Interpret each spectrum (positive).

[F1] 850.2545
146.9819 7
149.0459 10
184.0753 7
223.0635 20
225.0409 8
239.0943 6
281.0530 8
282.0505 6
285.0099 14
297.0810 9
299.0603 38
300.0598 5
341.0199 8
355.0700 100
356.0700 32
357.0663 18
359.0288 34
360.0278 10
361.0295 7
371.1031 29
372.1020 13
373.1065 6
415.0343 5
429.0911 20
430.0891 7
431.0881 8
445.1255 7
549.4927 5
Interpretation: Reads as siloxane background ion. Estimated probability 0.95. Retention 11.0 min.

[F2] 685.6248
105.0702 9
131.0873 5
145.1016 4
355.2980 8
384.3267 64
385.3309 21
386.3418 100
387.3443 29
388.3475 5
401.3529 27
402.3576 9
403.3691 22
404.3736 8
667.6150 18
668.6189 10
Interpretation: Losses from the precursor: H2O to 667.6150. Tentative composition C44H81N2O3+. Estimated probability 0.59. Retention 11.1 min.
Structure candidates for C44H80N2O3 [M+H]+, most likely first: CCCCCCCCCCCCCCCCCC(=O)NCc1cccc(CNC(=O)CCCCCCCCCCC(O)CCCCCC)c1 26% | not listed 74%

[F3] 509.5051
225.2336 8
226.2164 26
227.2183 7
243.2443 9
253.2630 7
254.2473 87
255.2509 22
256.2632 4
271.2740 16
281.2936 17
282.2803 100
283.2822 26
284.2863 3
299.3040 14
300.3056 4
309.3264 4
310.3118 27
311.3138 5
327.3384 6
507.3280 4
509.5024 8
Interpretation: Tentatively N-[2-(tetradecanoylamino)ethyl]hexadecanamide, CCCCCCCCCCCCCCCC(=O)NCCNC(=O)CCCCCCCCCCCCC or a related isomer (C32H64N2O2, [M+H]+). Class: Fatty Acyls. Estimated probability 0.50. Retention 11.2 min.
Structure candidates for C32H64N2O2 [M+H]+, most likely first: N-[2-(tetradecanoylamino)ethyl]hexadecanamide, CCCCCCCCCCCCCCCC(=O)NCCNC(=O)CCCCCCCCCCCCC 50% | not listed 50%

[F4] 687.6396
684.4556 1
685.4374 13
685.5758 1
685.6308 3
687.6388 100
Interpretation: Ion formula C42H84N2NaO3+; adduct and structure open. This ion alone may not settle the call. Retention 11.3 min.

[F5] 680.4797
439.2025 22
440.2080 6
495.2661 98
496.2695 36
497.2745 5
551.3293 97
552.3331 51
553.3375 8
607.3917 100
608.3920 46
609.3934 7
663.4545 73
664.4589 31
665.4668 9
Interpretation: Losses from the precursor: NH3 to 663.4545. Likely Tris(2,4-di-tert-butylphenyl)phosphate, CC(C)(C)c1ccc(OP(=O)(Oc2ccc(C(C)(C)C)cc2C(C)(C)C)Oc2ccc(C(C)(C)C)cc2C(C)(C)C)c(C(C)(C)C)c1 (C42H63O4P, [M+NH4]+). Estimated probability 0.80. Retention 11.8 min.
Structure candidates for C42H63O4P [M+NH4]+, most likely first: Tris(2,4-di-tert-butylphenyl)phosphate, CC(C)(C)c1ccc(OP(=O)(Oc2ccc(C(C)(C)C)cc2C(C)(C)C)Oc2ccc(C(C)(C)C)cc2C(C)(C)C)c(C(C)(C)C)c1 80% | not listed 20%

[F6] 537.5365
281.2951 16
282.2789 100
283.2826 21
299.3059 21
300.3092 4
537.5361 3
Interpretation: Tentatively N-[2-(hexadecanoylamino)ethyl]hexadecanamide, CCCCCCCCCCCCCCCC(=O)NCCNC(=O)CCCCCCCCCCCCCCC or a related isomer (C34H68N2O2, [M+H]+). Estimated probability 0.68. Retention 12.0 min.
Structure candidates for C34H68N2O2 [M+H]+, most likely first: N-[2-(hexadecanoylamino)ethyl]hexadecanamide, CCCCCCCCCCCCCCCC(=O)NCCNC(=O)CCCCCCCCCCCCCCC 68% | not listed 32%

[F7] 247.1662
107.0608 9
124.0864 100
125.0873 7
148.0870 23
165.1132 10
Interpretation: Tentative composition C12H19N6+. Estimated probability 0.74. Retention 13.2 min.

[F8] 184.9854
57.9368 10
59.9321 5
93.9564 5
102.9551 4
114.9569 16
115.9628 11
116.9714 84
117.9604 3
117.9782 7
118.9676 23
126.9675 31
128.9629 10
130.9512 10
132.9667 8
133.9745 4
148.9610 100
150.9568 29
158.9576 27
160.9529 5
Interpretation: Reads as inorganic or metal-containing ion. Estimated probability 0.80. Retention 13.2 min.

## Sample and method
Source given for the study: food metagenome
MS platform: maXis
Method: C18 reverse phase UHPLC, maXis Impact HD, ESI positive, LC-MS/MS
Extract: ethanol-water (19:1)
Material: Prosciutto San Daniele Reserva
Project: GFOP - Food - Italy - Italy plate1
Tags: food, Italy
